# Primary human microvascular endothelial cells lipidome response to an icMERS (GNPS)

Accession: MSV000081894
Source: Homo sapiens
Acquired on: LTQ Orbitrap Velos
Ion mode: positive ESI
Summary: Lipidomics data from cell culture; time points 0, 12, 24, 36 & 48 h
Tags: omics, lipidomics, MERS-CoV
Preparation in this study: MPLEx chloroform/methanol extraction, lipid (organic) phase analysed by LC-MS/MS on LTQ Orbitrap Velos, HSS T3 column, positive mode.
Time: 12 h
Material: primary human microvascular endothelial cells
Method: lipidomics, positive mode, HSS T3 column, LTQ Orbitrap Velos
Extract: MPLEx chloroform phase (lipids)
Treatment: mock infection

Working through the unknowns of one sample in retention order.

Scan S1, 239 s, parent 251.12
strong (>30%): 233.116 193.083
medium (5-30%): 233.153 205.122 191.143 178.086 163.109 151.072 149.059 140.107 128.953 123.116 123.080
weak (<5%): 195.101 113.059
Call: By mass alone: 140.107 C8H14NO+, 123.116 C9H15+, 123.080 C8H11O+.

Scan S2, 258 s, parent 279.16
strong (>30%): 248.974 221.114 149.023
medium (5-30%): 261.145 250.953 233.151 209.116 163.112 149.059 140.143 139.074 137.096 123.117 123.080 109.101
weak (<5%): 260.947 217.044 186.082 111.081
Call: By mass alone: 140.143 C9H18N+, 137.096 C9H13O+, 123.117 C9H15+, 123.080 C8H11O+, 109.101 C8H13+.

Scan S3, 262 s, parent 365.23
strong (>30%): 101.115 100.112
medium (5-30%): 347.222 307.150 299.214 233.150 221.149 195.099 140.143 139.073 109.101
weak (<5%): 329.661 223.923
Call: By mass alone: 140.143 C9H18N+, 109.101 C8H13+, 100.112 C6H14N+.

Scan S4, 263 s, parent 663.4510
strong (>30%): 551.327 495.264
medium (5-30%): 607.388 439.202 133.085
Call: By mass alone: 133.085 C6H13O3+. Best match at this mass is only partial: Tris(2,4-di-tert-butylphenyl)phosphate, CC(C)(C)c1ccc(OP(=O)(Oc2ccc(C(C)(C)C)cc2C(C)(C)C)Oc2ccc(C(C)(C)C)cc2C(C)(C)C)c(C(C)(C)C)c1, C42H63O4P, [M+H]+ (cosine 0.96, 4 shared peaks).

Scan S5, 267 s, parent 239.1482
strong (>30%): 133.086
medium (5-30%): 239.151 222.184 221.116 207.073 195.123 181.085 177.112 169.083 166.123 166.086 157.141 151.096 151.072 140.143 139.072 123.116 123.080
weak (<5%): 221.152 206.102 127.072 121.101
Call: By mass alone: 151.096 C6H15O4+, 140.143 C9H18N+, 133.086 C6H13O3+. Possible markers: 133.086 (polyethylene glycol unit).

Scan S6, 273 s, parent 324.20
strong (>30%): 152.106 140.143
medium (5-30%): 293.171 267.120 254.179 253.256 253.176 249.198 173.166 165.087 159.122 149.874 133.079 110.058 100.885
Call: By mass alone: 152.106 C9H14NO+, 140.143 C9H18N+.

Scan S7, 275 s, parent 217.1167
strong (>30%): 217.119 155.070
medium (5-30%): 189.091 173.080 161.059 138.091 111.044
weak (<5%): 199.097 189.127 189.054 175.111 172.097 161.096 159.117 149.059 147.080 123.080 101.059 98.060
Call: By mass alone: 173.080 C8H13O4+, 172.097 C8H14NO3+, 155.070 C8H11O3+, 138.091 C8H12NO+, 111.044 C6H7O2+, 98.060 C5H8NO+.

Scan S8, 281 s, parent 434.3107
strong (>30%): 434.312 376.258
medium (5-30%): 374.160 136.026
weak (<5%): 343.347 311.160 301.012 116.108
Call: No confident match or formula.

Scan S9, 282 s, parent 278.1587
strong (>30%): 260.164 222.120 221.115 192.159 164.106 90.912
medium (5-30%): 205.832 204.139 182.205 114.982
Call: Not annotated.

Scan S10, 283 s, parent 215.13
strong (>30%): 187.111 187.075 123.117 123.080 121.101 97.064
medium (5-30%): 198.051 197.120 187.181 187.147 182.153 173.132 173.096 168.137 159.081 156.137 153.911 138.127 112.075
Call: By mass alone: 173.132 C13H17+, 138.127 C9H16N+, 123.117 C9H15+, 121.101 C9H13+.

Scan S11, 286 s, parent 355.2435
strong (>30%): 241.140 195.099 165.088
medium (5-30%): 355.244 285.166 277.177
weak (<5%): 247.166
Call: Unknown.

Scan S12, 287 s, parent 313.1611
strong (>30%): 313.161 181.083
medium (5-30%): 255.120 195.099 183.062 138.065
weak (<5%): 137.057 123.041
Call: Unknown.

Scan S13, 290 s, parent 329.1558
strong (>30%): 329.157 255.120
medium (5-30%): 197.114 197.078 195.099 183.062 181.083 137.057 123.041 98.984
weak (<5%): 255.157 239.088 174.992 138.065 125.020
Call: Not annotated.

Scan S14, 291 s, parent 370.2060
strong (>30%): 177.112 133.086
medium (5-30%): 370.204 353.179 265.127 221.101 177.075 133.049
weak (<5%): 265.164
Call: By mass alone: 133.086 C6H13O3+, 133.049 C5H9O4+. Possible markers: 133.086 (polyethylene glycol unit).

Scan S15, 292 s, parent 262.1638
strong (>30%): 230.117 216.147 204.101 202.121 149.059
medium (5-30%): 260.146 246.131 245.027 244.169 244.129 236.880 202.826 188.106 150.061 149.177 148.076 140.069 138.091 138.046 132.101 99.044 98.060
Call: By mass alone: 132.101 C6H14NO2+, 99.044 C5H7O2+, 98.060 C5H8NO+.

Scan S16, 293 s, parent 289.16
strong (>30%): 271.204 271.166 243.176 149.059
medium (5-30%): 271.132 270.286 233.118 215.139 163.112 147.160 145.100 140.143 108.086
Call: By mass alone: 147.160 C6H19N4+, 145.100 C11H13+, 140.143 C9H18N+.

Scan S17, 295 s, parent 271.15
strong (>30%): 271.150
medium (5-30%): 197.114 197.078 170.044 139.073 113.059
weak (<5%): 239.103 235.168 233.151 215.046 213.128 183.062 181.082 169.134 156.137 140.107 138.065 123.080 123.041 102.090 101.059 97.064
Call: By mass alone: 101.059 C5H9O2+.

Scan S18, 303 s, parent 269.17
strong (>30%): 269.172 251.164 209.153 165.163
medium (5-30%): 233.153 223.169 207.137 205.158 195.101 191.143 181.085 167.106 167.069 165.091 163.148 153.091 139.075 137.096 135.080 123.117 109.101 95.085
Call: Not annotated.

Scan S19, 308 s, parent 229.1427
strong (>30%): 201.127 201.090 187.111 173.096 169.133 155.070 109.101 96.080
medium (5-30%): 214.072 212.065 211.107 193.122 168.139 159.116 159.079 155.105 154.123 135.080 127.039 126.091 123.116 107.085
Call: By mass alone: 169.133 C9H17N2O+, 155.070 C8H11O3+, 127.039 C6H7O3+, 123.116 C9H15+, 109.101 C8H13+, 107.085 C8H11+, 96.080 C6H10N+.

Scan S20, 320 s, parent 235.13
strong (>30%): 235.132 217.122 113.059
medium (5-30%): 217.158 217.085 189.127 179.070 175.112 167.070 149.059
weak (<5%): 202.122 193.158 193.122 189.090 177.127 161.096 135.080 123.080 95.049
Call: By mass alone: 123.080 C8H11O+, 113.059 C6H9O2+.

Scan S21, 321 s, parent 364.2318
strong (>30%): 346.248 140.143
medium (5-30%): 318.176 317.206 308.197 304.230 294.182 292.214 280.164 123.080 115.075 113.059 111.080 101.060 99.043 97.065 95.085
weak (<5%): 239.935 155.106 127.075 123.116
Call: By mass alone: 140.143 C9H18N+, 123.080 C8H11O+, 115.075 C6H11O2+, 113.059 C6H9O2+, 111.080 C7H11O+, 101.060 C5H9O2+, 97.065 C6H9O+, 95.085 C7H11+.

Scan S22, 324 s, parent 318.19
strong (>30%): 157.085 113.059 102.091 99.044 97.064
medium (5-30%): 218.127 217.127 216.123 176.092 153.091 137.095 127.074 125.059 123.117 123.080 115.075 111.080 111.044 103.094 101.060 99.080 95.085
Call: By mass alone: 157.085 C8H13O3+, 137.095 C9H13O+, 123.117 C9H15+, 123.080 C8H11O+, 115.075 C6H11O2+, 113.059 C6H9O2+, 111.080 C7H11O+, 111.044 C6H7O2+, 102.091 C5H12NO+, 101.060 C5H9O2+, 99.044 C5H7O2+, 97.064 C6H9O+, 95.085 C7H11+.
